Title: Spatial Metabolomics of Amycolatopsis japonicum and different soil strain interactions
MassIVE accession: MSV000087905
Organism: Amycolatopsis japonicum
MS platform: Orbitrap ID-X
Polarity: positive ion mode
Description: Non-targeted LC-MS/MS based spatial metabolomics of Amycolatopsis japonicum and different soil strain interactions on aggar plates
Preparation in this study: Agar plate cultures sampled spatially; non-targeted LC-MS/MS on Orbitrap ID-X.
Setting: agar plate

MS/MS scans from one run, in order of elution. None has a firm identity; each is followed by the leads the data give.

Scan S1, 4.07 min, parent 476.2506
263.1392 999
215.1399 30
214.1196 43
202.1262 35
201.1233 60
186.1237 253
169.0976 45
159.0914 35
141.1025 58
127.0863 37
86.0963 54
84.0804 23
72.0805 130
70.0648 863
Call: Likely formula C23H33N5O6 ([M+H]+, ion C23H34N5O6+).
Chance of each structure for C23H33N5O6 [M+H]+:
- 0.17 CC(C)C(NC(=O)C(N)CC(N)=O)C(=O)N1CCCC1C(=O)NC(Cc1ccccc1)C(=O)O (in silico)
- 0.83 not listed
Fragment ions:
- 263.1392: C14H19N2O3+
- 201.1233: C9H17N2O3+
- 186.1237: C8H16N3O2+
- 169.0976: C8H13N2O2+
- 141.1025: C7H13N2O+
- 86.0963: C5H12N+
- 72.0805: C4H10N+
- 70.0648: C4H8N+

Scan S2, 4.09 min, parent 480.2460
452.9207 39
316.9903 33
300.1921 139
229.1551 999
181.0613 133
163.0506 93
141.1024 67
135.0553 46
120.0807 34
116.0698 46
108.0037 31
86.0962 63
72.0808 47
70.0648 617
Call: By mass alone: 141.1024 C7H13N2O+, 86.0962 C5H12N+, 70.0648 C4H8N+. Often a marker: 70.0648 (proline immonium); isomers are possible. Candidate ion formulas, none certain: C22H34N5O7+ (75% of fragment height). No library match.

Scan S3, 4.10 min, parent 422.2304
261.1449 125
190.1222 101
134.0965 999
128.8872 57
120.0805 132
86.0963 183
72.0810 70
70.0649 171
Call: By mass alone: 134.0965 C9H12N+, 120.0805 C8H10N+, 86.0963 C5H12N+, 72.0810 C4H10N+, 70.0649 C4H8N+. Often a marker: 86.0963 (leucine or isoleucine immonium), 70.0649 (proline immonium); isomers are possible. No formula scored well. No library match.
